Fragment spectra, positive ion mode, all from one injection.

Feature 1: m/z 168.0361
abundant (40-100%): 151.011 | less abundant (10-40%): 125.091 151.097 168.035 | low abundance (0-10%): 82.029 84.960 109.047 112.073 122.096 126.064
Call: Ranked ion formulas (unconfirmed): C4H7N3NaO3+, score 0.12. Elutes at 703 s.

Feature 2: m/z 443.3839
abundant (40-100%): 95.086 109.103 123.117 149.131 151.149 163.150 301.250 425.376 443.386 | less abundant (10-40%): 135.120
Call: Ion formula probably C30H51O2+. Elutes at 708 s.
Ranked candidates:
- Betulin, C=C(C)C1CCC2(CO)CCC3(C)C(CCC4C5(C)CCC(O)C(C)(C)C5CCC43C)C12 as [M+H]+, p=0.07
- Protopanaxadiol, CC(C)=CCCC(C)(O)C1CCC2(C)C1C(O)CC1C3(C)CCC(O)C(C)(C)C3CCC12C as [M+H-H2O]+, p=0.04
- not listed, p=0.89
Fragment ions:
- m/z 443.386 precursor
- m/z 425.376 C30H49O+ (loss of H2O)
- m/z 301.250 C21H33O+ (loss of C9H18O)
- m/z 151.149 C11H19+
- m/z 149.131 C11H17+
- m/z 123.117 C9H15+
- m/z 109.103 C8H13+
- m/z 95.086 C7H11+

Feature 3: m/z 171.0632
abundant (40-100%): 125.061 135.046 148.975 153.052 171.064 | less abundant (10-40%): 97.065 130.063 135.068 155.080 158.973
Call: Ion formula probably C8H11O4+. This scan alone may not settle the call. Elutes at 742 s.

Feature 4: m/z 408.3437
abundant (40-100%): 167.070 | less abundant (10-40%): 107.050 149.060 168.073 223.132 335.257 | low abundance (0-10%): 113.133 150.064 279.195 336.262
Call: [M+NH4]+ of C25H42O3; probably Octyl-3,5-di-tert-butyl-4-hydroxyhydrocinnamate, CCCCCCCCOC(=O)CCc1cc(C(C)(C)C)c(O)c(C(C)(C)C)c1 or a near isomer. Elutes at 731 s.
Ranked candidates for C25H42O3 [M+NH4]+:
- Octyl-3,5-di-tert-butyl-4-hydroxyhydrocinnamate, CCCCCCCCOC(=O)CCc1cc(C(C)(C)C)c(O)c(C(C)(C)C)c1, p=0.31
- 2-ethylhexyl 3-(3,5-ditert-butyl-4-hydroxyphenyl)propanoate, CCCCC(CC)COC(=O)CCc1cc(C(C)(C)C)c(O)c(C(C)(C)C)c1, p=0.09
- CC(C)CCCCCOC(=O)CCc1cc(C(C)(C)C)c(O)c(C(C)(C)C)c1, p=0.03
- not listed, p=0.57
Fragment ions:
- m/z 335.257 C21H35O3+ (loss of C4H11N)
- m/z 279.195 C17H27O3+ (loss of C8H19N)
- m/z 223.132 C13H19O3+ (loss of C12H27N)
- m/z 167.070 C9H11O3+
- m/z 149.060 C9H9O2+
- m/z 113.133 C8H17+
- m/z 107.050 C7H7O+

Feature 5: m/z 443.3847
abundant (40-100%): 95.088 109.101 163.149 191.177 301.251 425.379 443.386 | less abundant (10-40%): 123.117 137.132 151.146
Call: Ion formula probably C30H51O2+. This scan alone may not settle the call. Elutes at 706 s.
Fragment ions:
- m/z 443.386 precursor
- m/z 425.379 C30H49O+ (loss of H2O)
- m/z 301.251 C21H33O+ (loss of C9H18O)
- m/z 191.177 C14H23+
- m/z 163.149 C12H19+
- m/z 151.146 C11H19+
- m/z 137.132 C10H17+
- m/z 123.117 C9H15+
- m/z 109.101 C8H13+

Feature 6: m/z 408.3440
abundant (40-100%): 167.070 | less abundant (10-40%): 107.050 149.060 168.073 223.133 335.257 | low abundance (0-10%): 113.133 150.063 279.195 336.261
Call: [M+NH4]+ of C25H42O3; probably Octyl-3,5-di-tert-butyl-4-hydroxyhydrocinnamate, CCCCCCCCOC(=O)CCc1cc(C(C)(C)C)c(O)c(C(C)(C)C)c1 or a near isomer. Elutes at 730 s.
Ranked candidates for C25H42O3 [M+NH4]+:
- Octyl-3,5-di-tert-butyl-4-hydroxyhydrocinnamate, CCCCCCCCOC(=O)CCc1cc(C(C)(C)C)c(O)c(C(C)(C)C)c1, p=0.31
- 2-ethylhexyl 3-(3,5-ditert-butyl-4-hydroxyphenyl)propanoate, CCCCC(CC)COC(=O)CCc1cc(C(C)(C)C)c(O)c(C(C)(C)C)c1, p=0.09
- CC(C)CCCCCOC(=O)CCc1cc(C(C)(C)C)c(O)c(C(C)(C)C)c1, p=0.03
- not listed, p=0.57
Fragment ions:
- m/z 335.257 C21H35O3+ (loss of C4H11N)
- m/z 279.195 C17H27O3+ (loss of C8H19N)
- m/z 223.133 C13H19O3+ (loss of C12H27N)
- m/z 167.070 C9H11O3+
- m/z 149.060 C9H9O2+
- m/z 113.133 C8H17+
- m/z 107.050 C7H7O+

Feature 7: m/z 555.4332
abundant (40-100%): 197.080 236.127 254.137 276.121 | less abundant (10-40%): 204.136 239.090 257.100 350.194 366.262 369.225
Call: Ranked ion formulas (unconfirmed): C31H59N2O6+, score 0.10. Elutes at 733 s.

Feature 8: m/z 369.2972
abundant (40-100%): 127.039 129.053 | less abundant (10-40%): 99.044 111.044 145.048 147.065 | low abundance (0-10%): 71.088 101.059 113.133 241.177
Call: C22H41O4+; most likely C22H40O4 as [M+H]+. No structure assigned. This scan alone may not settle the call. Elutes at 748 s.
Fragment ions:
- m/z 241.177 C14H25O3+ (loss of C8H16O)
- m/z 147.065 C6H11O4+
- m/z 145.048 C6H9O4+
- m/z 129.053 C6H9O3+
- m/z 127.039 C6H7O3+
- m/z 113.133 C8H17+
- m/z 111.044 C6H7O2+
- m/z 101.059 C5H9O2+
- m/z 99.044 C5H7O2+

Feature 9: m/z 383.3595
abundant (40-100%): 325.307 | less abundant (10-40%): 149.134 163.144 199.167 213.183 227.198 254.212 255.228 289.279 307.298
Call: Ion formula probably C23H47N2O2+. Another ion of the same compound would help confirm this. Elutes at 735 s.
Fragment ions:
- m/z 325.307 C21H41O2+ (loss of C2H6N2)
- m/z 307.298 C21H39O+ (loss of C2H8N2O)
- m/z 254.212 C15H28NO2+ (loss of C8H19N)
- m/z 227.198 C14H27O2+ (loss of C9H20N2)
- m/z 213.183 C13H25O2+ (loss of C10H22N2)
- m/z 199.167 C12H23O2+ (loss of C11H24N2)
- m/z 163.144 C7H19N2O2+
- m/z 149.134 C11H17+

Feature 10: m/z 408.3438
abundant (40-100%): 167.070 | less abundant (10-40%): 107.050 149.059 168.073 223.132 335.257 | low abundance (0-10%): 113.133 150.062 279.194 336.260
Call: [M+NH4]+ of C25H42O3; probably Octyl-3,5-di-tert-butyl-4-hydroxyhydrocinnamate, CCCCCCCCOC(=O)CCc1cc(C(C)(C)C)c(O)c(C(C)(C)C)c1 or a near isomer. Elutes at 728 s.
Ranked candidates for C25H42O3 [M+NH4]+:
- Octyl-3,5-di-tert-butyl-4-hydroxyhydrocinnamate, CCCCCCCCOC(=O)CCc1cc(C(C)(C)C)c(O)c(C(C)(C)C)c1, p=0.31
- 2-ethylhexyl 3-(3,5-ditert-butyl-4-hydroxyphenyl)propanoate, CCCCC(CC)COC(=O)CCc1cc(C(C)(C)C)c(O)c(C(C)(C)C)c1, p=0.09
- CC(C)CCCCCOC(=O)CCc1cc(C(C)(C)C)c(O)c(C(C)(C)C)c1, p=0.03
- not listed, p=0.57
Fragment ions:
- m/z 335.257 C21H35O3+ (loss of C4H11N)
- m/z 279.194 C17H27O3+ (loss of C8H19N)
- m/z 223.132 C13H19O3+ (loss of C12H27N)
- m/z 167.070 C9H11O3+
- m/z 149.059 C9H9O2+
- m/z 113.133 C8H17+
- m/z 107.050 C7H7O+

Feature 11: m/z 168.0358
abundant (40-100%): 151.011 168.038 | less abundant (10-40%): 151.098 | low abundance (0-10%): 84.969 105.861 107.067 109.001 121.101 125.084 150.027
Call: Ranked ion formulas (unconfirmed): C4H11ClN3S+, score 0.11. Elutes at 704 s.

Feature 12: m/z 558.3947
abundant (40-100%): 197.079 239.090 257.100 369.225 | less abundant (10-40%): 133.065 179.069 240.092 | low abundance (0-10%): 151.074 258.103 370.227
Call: C30H56NO8+; most likely C30H52O8 as [M+NH4]+. No structure assigned. Elutes at 720 s.
Fragment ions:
- m/z 369.225 C20H33O6+ (loss of C10H23NO2)
- m/z 257.100 C12H17O6+
- m/z 239.090 C12H15O5+
- m/z 197.079 C10H13O4+
- m/z 179.069 C10H11O3+
- m/z 151.074 C9H11O2+
- m/z 133.065 C9H9O+

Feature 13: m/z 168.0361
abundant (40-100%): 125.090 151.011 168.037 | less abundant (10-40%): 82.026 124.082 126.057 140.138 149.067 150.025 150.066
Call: Mass differences fit NH3 to 151.011, H2O to 150.025. Elutes at 716 s.

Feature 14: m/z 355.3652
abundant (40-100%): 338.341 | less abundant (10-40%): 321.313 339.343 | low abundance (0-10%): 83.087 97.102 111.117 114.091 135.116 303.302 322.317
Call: Ranked ion formulas (unconfirmed): C22H47N2O+, score 0.63. If right, neutral C22H46N2O, [M+H]+. If C22H47N2O+: peaks explained: 338.341 C22H44NO+, 97.102 C7H13+. Mass differences fit NH3 to 338.341. Elutes at 723 s.

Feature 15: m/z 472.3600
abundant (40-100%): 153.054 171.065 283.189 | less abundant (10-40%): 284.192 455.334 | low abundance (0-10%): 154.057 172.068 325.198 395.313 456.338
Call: Ion formula probably C26H50NO6+. This scan alone may not settle the call. Elutes at 721 s.
Fragment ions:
- m/z 455.334 C26H47O6+ (loss of NH3)
- m/z 395.313 C24H43O4+ (loss of C2H7NO2)
- m/z 283.189 C16H27O4+ (loss of C10H23NO2)
- m/z 171.065 C8H11O4+
- m/z 153.054 C8H9O3+

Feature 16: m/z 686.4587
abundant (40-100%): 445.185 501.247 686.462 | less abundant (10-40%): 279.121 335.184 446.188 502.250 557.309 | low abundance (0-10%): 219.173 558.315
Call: Ion formula probably C40H64NO8+. Elutes at 698 s.
Ranked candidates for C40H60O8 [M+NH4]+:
- CC(C)(C)c1cc(CCC(=O)OCC2(COC(=O)CCc3cc(C(C)(C)C)c(O)c(C(C)(C)C)c3)COCOC2)cc(C(C)(C)C)c1O (in silico), p=0.20
- not listed, p=0.80
Fragment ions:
- m/z 686.462 precursor
- m/z 557.309 C32H45O8+ (loss of C8H19N)
- m/z 501.247 C28H37O8+ (loss of C12H27N)
- m/z 445.185 C24H29O8+
- m/z 335.184 C19H27O5+
- m/z 279.121 C15H19O5+
- m/z 219.173 C15H23O+

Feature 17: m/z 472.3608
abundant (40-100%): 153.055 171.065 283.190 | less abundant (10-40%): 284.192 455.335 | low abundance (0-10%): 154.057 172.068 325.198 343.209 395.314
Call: Ion formula probably C26H50NO6+. This scan alone may not settle the call. Elutes at 722 s.
Fragment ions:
- m/z 455.335 C26H47O6+ (loss of NH3)
- m/z 395.314 C24H43O4+ (loss of C2H7NO2)
- m/z 283.190 C16H27O4+ (loss of C10H23NO2)
- m/z 171.065 C8H11O4+
- m/z 153.055 C8H9O3+

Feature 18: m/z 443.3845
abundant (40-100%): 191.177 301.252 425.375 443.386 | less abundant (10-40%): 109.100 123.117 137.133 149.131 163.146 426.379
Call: Ion formula probably C30H51O2+. This scan alone may not settle the call. Elutes at 705 s.
Fragment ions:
- m/z 443.386 precursor
- m/z 425.375 C30H49O+ (loss of H2O)
- m/z 301.252 C21H33O+ (loss of C9H18O)
- m/z 191.177 C14H23+
- m/z 149.131 C11H17+
- m/z 137.133 C10H17+
- m/z 123.117 C9H15+
- m/z 109.100 C8H13+

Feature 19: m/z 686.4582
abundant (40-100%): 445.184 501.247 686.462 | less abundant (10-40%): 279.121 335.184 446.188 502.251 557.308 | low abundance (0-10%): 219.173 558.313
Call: C40H64NO8+; most likely C40H60O8 as [M+NH4]+. No structure assigned. Elutes at 698 s.
Ranked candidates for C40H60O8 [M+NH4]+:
- CC(C)(C)c1cc(CCC(=O)OCC2(COC(=O)CCc3cc(C(C)(C)C)c(O)c(C(C)(C)C)c3)COCOC2)cc(C(C)(C)C)c1O (in silico), p=0.17
- not listed, p=0.83
Fragment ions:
- m/z 686.462 precursor
- m/z 557.308 C32H45O8+ (loss of C8H19N)
- m/z 501.247 C28H37O8+ (loss of C12H27N)
- m/z 445.184 C24H29O8+
- m/z 335.184 C19H27O5+
- m/z 279.121 C15H19O5+
- m/z 219.173 C15H23O+

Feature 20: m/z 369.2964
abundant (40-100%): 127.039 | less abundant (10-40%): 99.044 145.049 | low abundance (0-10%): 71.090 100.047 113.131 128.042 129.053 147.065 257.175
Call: C22H41O4+; most likely C22H40O4 as [M+H]+. No structure assigned. Elutes at 744 s.
Fragment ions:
- m/z 145.049 C6H9O4+
- m/z 129.053 C6H9O3+
- m/z 127.039 C6H7O3+
- m/z 99.044 C5H7O2+

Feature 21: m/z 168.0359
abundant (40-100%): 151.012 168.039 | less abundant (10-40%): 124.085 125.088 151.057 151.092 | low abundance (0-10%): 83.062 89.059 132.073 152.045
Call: No annotation. Elutes at 718 s.

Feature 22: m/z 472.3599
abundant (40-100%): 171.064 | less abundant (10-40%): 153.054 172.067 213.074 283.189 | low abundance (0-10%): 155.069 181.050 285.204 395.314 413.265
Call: Ion formula probably C26H50NO6+. Elutes at 736 s.
Fragment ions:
- m/z 395.314 C24H43O4+ (loss of C2H7NO2)
- m/z 285.204 C16H29O4+ (loss of C10H21NO2)
- m/z 283.189 C16H27O4+ (loss of C10H23NO2)
- m/z 213.074 C10H13O5+
- m/z 181.050 C9H9O4+
- m/z 171.064 C8H11O4+
- m/z 155.069 C8H11O3+
- m/z 153.054 C8H9O3+

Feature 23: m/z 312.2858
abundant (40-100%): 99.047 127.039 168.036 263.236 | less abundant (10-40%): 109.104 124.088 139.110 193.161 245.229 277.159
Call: Ion formula probably C19H38NO2+. This scan alone may not settle the call. Much of the strong signal is not assigned to this ion. Elutes at 701 s.

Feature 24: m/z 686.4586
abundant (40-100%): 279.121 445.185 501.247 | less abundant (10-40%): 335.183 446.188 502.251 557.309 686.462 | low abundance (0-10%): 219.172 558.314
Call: Ion formula probably C40H64NO8+. Elutes at 697 s.
Ranked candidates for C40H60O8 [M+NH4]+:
- CC(C)(C)c1cc(CCC(=O)OCC2(COC(=O)CCc3cc(C(C)(C)C)c(O)c(C(C)(C)C)c3)COCOC2)cc(C(C)(C)C)c1O (in silico), p=0.20
- not listed, p=0.80
Fragment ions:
- m/z 686.462 precursor
- m/z 557.309 C32H45O8+ (loss of C8H19N)
- m/z 501.247 C28H37O8+ (loss of C12H27N)
- m/z 445.185 C24H29O8+
- m/z 335.183 C19H27O5+
- m/z 279.121 C15H19O5+
- m/z 219.172 C15H23O+

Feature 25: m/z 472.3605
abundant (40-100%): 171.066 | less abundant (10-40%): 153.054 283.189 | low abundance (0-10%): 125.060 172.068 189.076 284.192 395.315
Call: Ion formula probably C26H50NO6+. Elutes at 739 s.
Fragment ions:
- m/z 395.315 C24H43O4+ (loss of C2H7NO2)
- m/z 283.189 C16H27O4+ (loss of C10H23NO2)
- m/z 171.066 C8H11O4+
- m/z 153.054 C8H9O3+

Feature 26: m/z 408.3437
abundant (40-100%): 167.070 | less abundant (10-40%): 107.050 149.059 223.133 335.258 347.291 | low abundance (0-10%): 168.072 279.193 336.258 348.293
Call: [M+NH4]+ of C25H42O3; probably Octyl-3,5-di-tert-butyl-4-hydroxyhydrocinnamate, CCCCCCCCOC(=O)CCc1cc(C(C)(C)C)c(O)c(C(C)(C)C)c1 or a near isomer. Elutes at 732 s.
Ranked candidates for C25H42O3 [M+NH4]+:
- Octyl-3,5-di-tert-butyl-4-hydroxyhydrocinnamate, CCCCCCCCOC(=O)CCc1cc(C(C)(C)C)c(O)c(C(C)(C)C)c1, p=0.30
- 2-ethylhexyl 3-(3,5-ditert-butyl-4-hydroxyphenyl)propanoate, CCCCC(CC)COC(=O)CCc1cc(C(C)(C)C)c(O)c(C(C)(C)C)c1, p=0.09
- CC(C)CCCCCOC(=O)CCc1cc(C(C)(C)C)c(O)c(C(C)(C)C)c1, p=0.03
- not listed, p=0.58
Fragment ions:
- m/z 347.291 C23H39O2+ (loss of C2H7NO)
- m/z 335.258 C21H35O3+ (loss of C4H11N)
- m/z 279.193 C17H27O3+ (loss of C8H19N)
- m/z 223.133 C13H19O3+ (loss of C12H27N)
- m/z 167.070 C9H11O3+
- m/z 149.059 C9H9O2+
- m/z 107.050 C7H7O+

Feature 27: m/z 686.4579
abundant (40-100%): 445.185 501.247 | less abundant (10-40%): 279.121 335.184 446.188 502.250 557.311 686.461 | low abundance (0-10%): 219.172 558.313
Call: Ion formula probably C40H64NO8+. Elutes at 699 s.
Ranked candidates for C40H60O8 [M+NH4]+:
- CC(C)(C)c1cc(CCC(=O)OCC2(COC(=O)CCc3cc(C(C)(C)C)c(O)c(C(C)(C)C)c3)COCOC2)cc(C(C)(C)C)c1O (in silico), p=0.20
- not listed, p=0.80
Fragment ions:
- m/z 686.461 precursor
- m/z 557.311 C32H45O8+ (loss of C8H19N)
- m/z 501.247 C28H37O8+ (loss of C12H27N)
- m/z 445.185 C24H29O8+
- m/z 335.184 C19H27O5+
- m/z 279.121 C15H19O5+
- m/z 219.172 C15H23O+

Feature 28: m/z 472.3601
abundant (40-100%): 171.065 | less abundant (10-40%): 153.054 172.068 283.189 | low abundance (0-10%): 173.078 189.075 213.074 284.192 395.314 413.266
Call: Ion formula probably C26H50NO6+. Elutes at 737 s.
Fragment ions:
- m/z 395.314 C24H43O4+ (loss of C2H7NO2)
- m/z 283.189 C16H27O4+ (loss of C10H23NO2)
- m/z 189.075 C8H13O5+
- m/z 171.065 C8H11O4+
- m/z 153.054 C8H9O3+

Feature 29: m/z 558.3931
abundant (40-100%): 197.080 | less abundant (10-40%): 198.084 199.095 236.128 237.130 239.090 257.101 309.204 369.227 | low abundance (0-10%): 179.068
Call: Ion formula probably C30H56NO8+. Elutes at 733 s.
Fragment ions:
- m/z 369.227 C20H33O6+ (loss of C10H23NO2)
- m/z 309.204 C18H29O4+
- m/z 257.101 C12H17O6+
- m/z 239.090 C12H15O5+
- m/z 236.128 C13H18NO3+
- m/z 199.095 C10H15O4+
- m/z 197.080 C10H13O4+
- m/z 179.068 C10H11O3+

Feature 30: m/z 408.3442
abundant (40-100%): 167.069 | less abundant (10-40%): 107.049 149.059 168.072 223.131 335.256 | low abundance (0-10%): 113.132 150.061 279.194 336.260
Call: [M+NH4]+ of C25H42O3; probably Octyl-3,5-di-tert-butyl-4-hydroxyhydrocinnamate, CCCCCCCCOC(=O)CCc1cc(C(C)(C)C)c(O)c(C(C)(C)C)c1 or a near isomer. Elutes at 727 s.
Ranked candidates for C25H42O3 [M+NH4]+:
- Octyl-3,5-di-tert-butyl-4-hydroxyhydrocinnamate, CCCCCCCCOC(=O)CCc1cc(C(C)(C)C)c(O)c(C(C)(C)C)c1, p=0.31
- 2-ethylhexyl 3-(3,5-ditert-butyl-4-hydroxyphenyl)propanoate, CCCCC(CC)COC(=O)CCc1cc(C(C)(C)C)c(O)c(C(C)(C)C)c1, p=0.09
- CC(C)CCCCCOC(=O)CCc1cc(C(C)(C)C)c(O)c(C(C)(C)C)c1, p=0.03
- not listed, p=0.57
Fragment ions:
- m/z 335.256 C21H35O3+ (loss of C4H11N)
- m/z 279.194 C17H27O3+ (loss of C8H19N)
- m/z 223.131 C13H19O3+ (loss of C12H27N)
- m/z 167.069 C9H11O3+
- m/z 149.059 C9H9O2+
- m/z 113.132 C8H17+
- m/z 107.049 C7H7O+

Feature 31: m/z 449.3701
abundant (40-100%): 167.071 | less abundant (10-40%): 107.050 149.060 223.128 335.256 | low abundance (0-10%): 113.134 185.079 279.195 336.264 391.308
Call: Ion formula probably C27H49N2O3+. Another ion of the same compound would help confirm this. Elutes at 729 s.
Fragment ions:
- m/z 335.256 C21H35O3+ (loss of C6H14N2)
- m/z 279.195 C17H27O3+ (loss of C10H22N2)
- m/z 167.071 C9H11O3+
- m/z 149.060 C9H9O2+
- m/z 113.134 C8H17+
- m/z 107.050 C7H7O+

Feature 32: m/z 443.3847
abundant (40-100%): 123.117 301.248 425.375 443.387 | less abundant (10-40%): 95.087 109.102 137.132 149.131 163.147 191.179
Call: C30H51O2+; most likely C30H50O2 as [M+H]+. No structure assigned. Elutes at 707 s.
Ranked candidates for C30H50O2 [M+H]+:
- 29-Hydroxyfriedelan-3-one, CC1C(=O)CCC2C1(C)CCC1C2(C)CCC2(C)C3CC(C)(CO)CCC3(C)CCC12C, p=0.06
- CERIN, CC1C(=O)C(O)CC2C1(C)CCC1C2(C)CCC2(C)C3CC(C)(C)CCC3(C)CCC12C, p=0.05
- 21alpha-Hydroxyfriedelan-3-one, CC1C(=O)CCC2C1(C)CCC1C2(C)CCC2(C)C3CC(C)(C)C(O)CC3(C)CCC12C, p=0.04
- not listed, p=0.85
Fragment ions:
- m/z 443.387 precursor
- m/z 425.375 C30H49O+ (loss of H2O)
- m/z 301.248 C21H33O+ (loss of C9H18O)
- m/z 191.179 C14H23+
- m/z 163.147 C12H19+
- m/z 149.131 C11H17+
- m/z 137.132 C10H17+
- m/z 123.117 C9H15+
- m/z 109.102 C8H13+
- m/z 95.087 C7H11+

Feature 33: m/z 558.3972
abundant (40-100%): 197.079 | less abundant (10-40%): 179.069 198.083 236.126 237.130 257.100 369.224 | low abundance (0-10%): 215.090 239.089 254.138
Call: Ion formula probably C30H56NO8+. Elutes at 725 s.
Fragment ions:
- m/z 369.224 C20H33O6+ (loss of C10H23NO2)
- m/z 257.100 C12H17O6+
- m/z 254.138 C13H20NO4+
- m/z 239.089 C12H15O5+
- m/z 237.130 C17H17O+
- m/z 236.126 C13H18NO3+
- m/z 215.090 C10H15O5+
- m/z 197.079 C10H13O4+
- m/z 179.069 C10H11O3+

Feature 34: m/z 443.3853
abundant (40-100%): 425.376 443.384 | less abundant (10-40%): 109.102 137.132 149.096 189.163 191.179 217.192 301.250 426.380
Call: Ion formula probably C30H51O2+. This scan alone may not settle the call. Elutes at 704 s.
Fragment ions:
- m/z 443.384 precursor
- m/z 425.376 C30H49O+ (loss of H2O)
- m/z 301.250 C21H33O+ (loss of C9H18O)
- m/z 191.179 C14H23+
- m/z 189.163 C14H21+
- m/z 149.096 C10H13O+
- m/z 137.132 C10H17+
- m/z 109.102 C8H13+

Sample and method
Source given for the study: eudicotyledons
MS platform: Maxis II q-TOF
Preparation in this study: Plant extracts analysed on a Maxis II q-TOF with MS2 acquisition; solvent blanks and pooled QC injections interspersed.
Study: Various plant parts
Tags: Euphorbia, LC-MS
Accession: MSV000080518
